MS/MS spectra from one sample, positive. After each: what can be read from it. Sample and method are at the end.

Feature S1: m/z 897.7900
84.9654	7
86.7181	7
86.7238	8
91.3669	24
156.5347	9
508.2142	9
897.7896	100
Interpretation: Composition C56H106NaO6+; not identified further. This ion alone may not settle the call.

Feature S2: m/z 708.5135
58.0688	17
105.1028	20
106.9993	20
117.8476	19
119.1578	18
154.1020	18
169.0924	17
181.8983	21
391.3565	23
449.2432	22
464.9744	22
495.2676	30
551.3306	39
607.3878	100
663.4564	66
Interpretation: Neutral losses: C2H7N to 663.4564. Small ions: 105.1028 C4H13N2O+. No formula scored well. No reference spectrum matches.

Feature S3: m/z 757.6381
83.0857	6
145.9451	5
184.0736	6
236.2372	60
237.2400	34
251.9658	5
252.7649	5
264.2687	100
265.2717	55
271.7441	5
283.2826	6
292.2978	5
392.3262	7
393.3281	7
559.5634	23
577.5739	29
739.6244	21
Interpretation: Likely the lipid HexCer 38:1;O2 (C44H85NO8, [M+H]+). The selected precursor is its M+1 isotope peak. Estimated probability 0.81.

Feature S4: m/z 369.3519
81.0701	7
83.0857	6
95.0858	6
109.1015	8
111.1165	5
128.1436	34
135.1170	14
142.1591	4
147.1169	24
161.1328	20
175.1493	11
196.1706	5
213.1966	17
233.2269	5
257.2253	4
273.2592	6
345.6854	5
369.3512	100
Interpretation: Composition C27H45+; not identified further. Likely class: Steroids and steroid derivatives. Estimated probability 1.00.
Fragment ions: m/z 81.0701 C6H9+; m/z 83.0857 C6H11+; m/z 95.0858 C7H11+; m/z 109.1015 C8H13+; m/z 111.1165 C8H15+; m/z 135.1170 C10H15+; m/z 147.1169 C11H15+; m/z 161.1328 C12H17+; m/z 175.1493 C13H19+ (C14H26 lost); m/z 233.2269 C17H29+ (C10H16 lost); m/z 257.2253 C19H29+ (C8H16 lost); m/z 273.2592 C20H33+ (C7H12 lost); m/z 369.3512 C27H45+ precursor

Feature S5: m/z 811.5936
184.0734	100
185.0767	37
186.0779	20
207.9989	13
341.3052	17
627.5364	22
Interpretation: Ion formula probably C45H84N2O8P+. This ion alone may not settle the call. Estimated probability 0.70.
Fragment ions: m/z 184.0734 C5H15NO4P+; m/z 341.3052 C21H41O3+

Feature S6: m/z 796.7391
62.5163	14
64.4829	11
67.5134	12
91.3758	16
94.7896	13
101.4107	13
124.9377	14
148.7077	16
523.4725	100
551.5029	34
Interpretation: C49H98NO6+; most likely C49H94O6 as [M+NH4]+. No structure assigned. Likely class: Glycerolipids. Estimated probability 0.86.
Fragment ions: m/z 523.4725 C33H63O4+; m/z 551.5029 C35H67O4+

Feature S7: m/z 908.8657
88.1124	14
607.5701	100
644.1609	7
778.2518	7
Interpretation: Composition C57H114NO6+; not identified further.

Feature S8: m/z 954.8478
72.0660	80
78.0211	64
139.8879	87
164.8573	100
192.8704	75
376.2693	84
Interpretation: Ion formula probably C61H112NO6+. Some main peaks are unassigned, so the spectrum may be mixed.

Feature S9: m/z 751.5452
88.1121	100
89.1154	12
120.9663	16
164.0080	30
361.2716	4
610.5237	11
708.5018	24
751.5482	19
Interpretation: Likely the lipid PE O-36:3 (C41H78NO7P, [M+Na]+). The selected precursor is its M+1 isotope peak. Estimated probability 0.75.

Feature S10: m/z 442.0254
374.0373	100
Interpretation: Ranked ion formulas (unconfirmed): C17H16NO9S2+, score 0.16. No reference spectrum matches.

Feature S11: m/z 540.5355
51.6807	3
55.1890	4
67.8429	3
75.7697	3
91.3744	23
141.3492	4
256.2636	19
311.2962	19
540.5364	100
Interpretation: Composition C34H70NO3+; not identified further.

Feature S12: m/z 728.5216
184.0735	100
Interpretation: C40H75NO8P+; most likely C40H74NO8P as [M+H]+. No structure assigned. Likely class: Glycerophospholipids. Estimated probability 0.88.
Fragment ions: m/z 184.0735 C5H15NO4P+

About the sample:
Source: Homo sapiens
Instrument: Thermo Q Exactive Orbitrap
Strain: LNCaP AI
Material: LNCaP AI cells
Extract: butanol-methanol (1:1)
Method: positive polarity, reversed-phase C18
This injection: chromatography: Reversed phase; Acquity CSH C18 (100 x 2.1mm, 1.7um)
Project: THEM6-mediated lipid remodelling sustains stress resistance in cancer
